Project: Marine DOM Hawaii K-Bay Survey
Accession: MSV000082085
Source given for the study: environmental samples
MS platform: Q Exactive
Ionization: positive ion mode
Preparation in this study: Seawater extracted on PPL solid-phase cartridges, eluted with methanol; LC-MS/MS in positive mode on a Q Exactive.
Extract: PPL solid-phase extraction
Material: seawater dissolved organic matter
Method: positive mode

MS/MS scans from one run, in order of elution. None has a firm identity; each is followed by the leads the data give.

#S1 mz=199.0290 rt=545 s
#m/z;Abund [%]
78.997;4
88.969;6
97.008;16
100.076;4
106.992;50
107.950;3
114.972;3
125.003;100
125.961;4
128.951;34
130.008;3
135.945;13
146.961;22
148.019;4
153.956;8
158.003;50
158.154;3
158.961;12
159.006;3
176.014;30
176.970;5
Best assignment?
Probably not a sample metabolite as such: iron adduct ion, FeC7H13NO2+. This scan alone may not settle the call. Confidence 0.95.

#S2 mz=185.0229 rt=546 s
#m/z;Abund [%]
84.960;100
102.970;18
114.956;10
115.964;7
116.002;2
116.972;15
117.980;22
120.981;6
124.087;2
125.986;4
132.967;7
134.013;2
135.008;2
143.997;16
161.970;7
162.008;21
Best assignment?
Reads as inorganic or metal-containing ion. Confidence 0.80.

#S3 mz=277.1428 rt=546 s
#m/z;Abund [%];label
93.070;18;C7H9+ (C9H12O4 lost)
105.070;15;C8H9+ (C8H12O4 lost)
107.086;5;C8H11+ (C8H10O4 lost)
131.085;7;C10H11+ (C6H10O4 lost)
139.075;5;C8H11O2+ (C8H10O2 lost)
149.095;6;C10H13O+ (C6H8O3 lost)
151.076;18;C9H11O2+ (C7H10O2 lost)
164.083;17;C10H12O2+•
165.091;61;C10H13O2+ (C6H8O2 lost)
175.075;5;C11H11O2+ (C5H10O2 lost)
177.091;6;C11H13O2+ (C5H8O2 lost)
179.107;15;C11H15O2+ (C5H6O2 lost)
183.912;6;
189.091;22;C12H13O2+ (C4H8O2 lost)
189.127;7;C13H17O+ (C3H4O3 lost)
203.106;23;C13H15O2+ (C3H6O2 lost)
203.144;6;C14H19O+ (C2H2O3 lost)
212.945;7;
213.127;15;C15H17O+ (CH2O2 + H2O lost)
213.923;41;
215.107;20;C14H15O2+ (C2H6O2 lost)
216.112;8;
217.122;21;C14H17O2+ (C2H4O2 lost)
226.099;6;
230.958;7;
231.138;100;C15H19O2+ (CH2O2 lost)
231.934;5;
232.141;27;
235.169;75;
236.172;15;
236.940;13;
241.123;42;C16H17O2+ (2 H2O lost)
242.127;13;
259.133;79;C16H19O3+ (H2O lost)
260.136;26;
277.144;33;C16H21O4+ precursor
Identity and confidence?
Best ion formula, uncertain: C16H21O4+. Confidence 0.79.

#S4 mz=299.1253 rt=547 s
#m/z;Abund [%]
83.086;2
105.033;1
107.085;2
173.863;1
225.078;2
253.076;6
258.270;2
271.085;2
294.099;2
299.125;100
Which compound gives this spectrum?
Best ion formula, uncertain: C16H20NaO4+. This ion alone may not settle the call.

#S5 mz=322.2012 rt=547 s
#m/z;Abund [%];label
76.958;19;
95.086;19;C7H11+
105.034;27;C7H5O+
107.085;21;C8H11+
121.101;37;C9H13+
147.116;21;C11H15+ (C7H13NO4 lost)
230.770;20;
278.151;100;C16H22O4+•
281.190;33;
305.212;21;
Best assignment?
Best ion formula, uncertain: C18H28NO4+. Confidence 0.81.

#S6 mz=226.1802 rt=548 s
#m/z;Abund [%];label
79.054;3;
81.070;17;C6H9+ (C7H15NO2 lost)
83.086;18;C6H11+ (C7H13NO2 lost)
84.960;10;
90.977;100;
91.054;5;C7H7+ (C6H17NO2 lost)
93.070;8;C7H9+ (C6H15NO2 lost)
95.086;14;C7H11+ (C6H13NO2 lost)
97.065;6;C6H9O+ (C7H15NO lost)
97.101;11;C7H13+ (C6H11NO2 lost)
100.076;4;C5H10NO+ (C8H14O lost)
100.112;11;C6H14N+ (C7H10O2 lost)
107.086;12;C8H11+ (C5H13NO2 lost)
109.101;4;
110.096;3;
111.080;5;C7H11O+ (C6H13NO lost)
114.091;5;C6H12NO+ (C7H12O lost)
117.980;5;
121.101;11;C9H13+ (C4H11NO2 lost)
124.112;5;C8H14N+ (C5H10O2 lost)
131.085;4;
135.117;3;
138.128;4;C9H16N+ (C4H8O2 lost)
143.997;4;
158.964;9;
161.970;5;
162.008;10;
163.148;21;C12H19+ (CH5NO2 lost)
164.152;4;
173.133;5;C13H17+ (2 H2O + NH3 lost)
180.175;46;C12H22N+ (CH2O2 lost)
181.159;6;C12H21O+ (CH3NO lost)
181.178;8;
198.185;6;C12H24NO+ (CO lost)
208.170;4;C13H22NO+ (H2O lost)
226.180;65;C13H24NO2+ precursor
Annotation?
Best ion formula, uncertain: C13H24NO2+. Confidence 0.88.

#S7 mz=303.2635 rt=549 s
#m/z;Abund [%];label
81.070;3;
83.086;3;
90.977;3;
95.086;3;
107.085;2;
113.060;2;
121.101;3;
163.148;9;C12H19+ (C4H16N2O3 lost)
173.133;4;
180.175;8;
181.159;4;
181.178;2;
208.171;2;
226.181;100;C13H24NO2+ (C3H11NO lost)
227.184;22;
258.207;17;C14H28NO3+ (C2H7N lost)
259.188;11;
259.211;2;
260.193;2;
Annotation?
[M+NH4]+ of C16H31NO3; a weak lead is Gly-C14:0, CCCCCCCCCCCCCC(=O)NCC(=O)O or something close to it. Confidence 0.54.
Ranked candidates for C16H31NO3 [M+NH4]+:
- Gly-C14:0, CCCCCCCCCCCCCC(=O)NCC(=O)O: 0.09
- CC(C)NC(=O)CCCCCCCCCCCC(=O)O (in silico): 0.03
- something else: 0.88

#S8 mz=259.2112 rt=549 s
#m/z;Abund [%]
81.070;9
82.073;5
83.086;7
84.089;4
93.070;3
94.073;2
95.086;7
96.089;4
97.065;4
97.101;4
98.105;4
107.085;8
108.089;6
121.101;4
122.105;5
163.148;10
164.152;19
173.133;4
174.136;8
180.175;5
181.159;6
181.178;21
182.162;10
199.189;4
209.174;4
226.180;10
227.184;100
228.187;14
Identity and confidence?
Small ions: 83.086 C6H11+. Formula: undetermined. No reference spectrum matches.

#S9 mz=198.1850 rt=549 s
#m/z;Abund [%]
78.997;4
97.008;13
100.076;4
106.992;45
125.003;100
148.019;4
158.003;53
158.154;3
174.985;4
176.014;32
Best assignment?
Composition C12H24NO+; not identified further. This scan alone may not settle the call. Some main peaks are unassigned, so the spectrum may be mixed.

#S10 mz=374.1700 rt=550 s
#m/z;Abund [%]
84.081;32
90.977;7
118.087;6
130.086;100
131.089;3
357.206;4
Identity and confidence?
Tentative formulas, best first: C19H24N3O5+, score 0.53. Top candidate: [M+H]+ of C19H23N3O5. If C19H24N3O5+: assigned ions: 130.086 C6H12NO2+, 118.087 C5H12NO2+, 84.081 C5H10N+. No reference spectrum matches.

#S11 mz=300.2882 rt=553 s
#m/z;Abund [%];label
76.039;4;C2H6NO2+
81.070;5;C6H9+
105.034;17;
109.102;10;C8H13+ (C10H25NO2 lost)
113.060;78;C6H9O2+ (C12H29N lost)
133.085;5;
135.117;5;C10H15+ (C8H23NO2 lost)
152.830;5;
198.185;7;C12H24NO+ (C6H14O lost)
199.110;4;
237.128;5;
240.232;100;C15H30NO+ (C3H8O lost)
241.215;17;C15H29O2+ (C3H9N lost)
283.171;8;
300.292;59;C18H38NO2+ precursor
What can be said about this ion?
Best ion formula, uncertain: C18H38NO2+. Confidence 0.79.

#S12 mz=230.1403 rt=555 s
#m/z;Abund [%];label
107.060;3;C6H7N2+ (C6H9N3 lost)
124.087;3;C6H10N3+ (C6H6N2 lost)
148.087;10;C8H10N3+ (C4H6N2 lost)
149.071;4;
180.076;2;
189.113;9;C10H13N4+ (C2H3N lost)
190.097;3;
230.140;100;C12H16N5+ precursor
What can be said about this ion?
Best ion formula, uncertain: C12H16N5+. Confidence 0.66.

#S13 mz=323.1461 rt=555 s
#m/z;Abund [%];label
87.044;8;C4H7O2+
93.070;2;C7H9+
95.086;1;C7H11+
119.085;1;C9H11+
129.912;1;
133.101;1;C10H13+ (C5H11NaO6 lost)
135.081;1;C9H11O+ (C6H13NaO5 lost)
135.117;1;C10H15+ (C5H9NaO6 lost)
155.106;2;C9H15O2+ (C6H9NaO4 lost)
175.123;5;
233.154;2;
233.929;1;
251.125;8;C12H20NaO4+ (C3H4O2 lost)
252.131;2;
280.181;5;
307.190;2;
314.375;1;
323.147;100;C15H24NaO6+ precursor
What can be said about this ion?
Best ion formula, uncertain: C15H24NaO6+. Confidence 0.64.
Ranked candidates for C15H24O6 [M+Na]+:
- 2-[2-(2-prop-2-enoyloxypropoxy)propoxy]propyl prop-2-enoate, C=CC(=O)OCC(C)OCC(C)OCC(C)OC(=O)C=C: 0.12
- something else: 0.88

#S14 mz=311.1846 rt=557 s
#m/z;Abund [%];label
111.044;5;C6H7O2+
148.087;4;
153.055;8;C8H9O3+ (C9H18O2 lost)
181.050;3;
189.114;3;
191.106;5;C12H15O2+ (C5H12O3 lost)
209.117;100;C12H17O3+ (C5H10O2 lost)
210.121;15;
237.112;81;C13H17O4+ (C4H10O lost)
238.115;13;
255.123;17;C13H19O5+ (C4H8 lost)
256.126;5;
293.175;9;C17H25O4+ (H2O lost)
311.184;7;C17H27O5+ precursor
Best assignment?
Best ion formula, uncertain: C17H27O5+. Confidence 0.83.

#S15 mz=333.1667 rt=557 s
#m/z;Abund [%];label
95.086;7;C7H11+
105.070;5;C8H9+
107.085;5;C8H11+
109.101;5;C8H13+
119.085;4;C9H11+
121.101;4;C9H13+
123.117;5;C9H15+
133.101;4;C10H13+
165.092;5;C10H13O2+ (C7H13NaO3 lost)
180.023;4;
214.131;4;
287.203;6;
315.193;6;
324.312;4;
333.167;100;C17H26NaO5+ precursor
What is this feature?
Best ion formula, uncertain: C17H26NaO5+. Confidence 0.63.
Ranked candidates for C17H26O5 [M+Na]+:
- CC(C)CC12CCC3C(C)CCC4CC(=O)OC(O1)C43OO2: 0.17
- CCCCC12CCC3C(C)CCC4CC(=O)OC(O1)C43OO2: 0.08
- something else: 0.75

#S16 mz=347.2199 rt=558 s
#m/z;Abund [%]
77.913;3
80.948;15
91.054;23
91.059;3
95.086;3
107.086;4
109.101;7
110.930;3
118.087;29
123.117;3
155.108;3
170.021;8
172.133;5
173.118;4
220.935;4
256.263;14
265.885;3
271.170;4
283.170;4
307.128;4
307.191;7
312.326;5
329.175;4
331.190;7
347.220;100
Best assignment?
Best ion formula, uncertain: C21H31O4+. This scan alone may not settle the call.
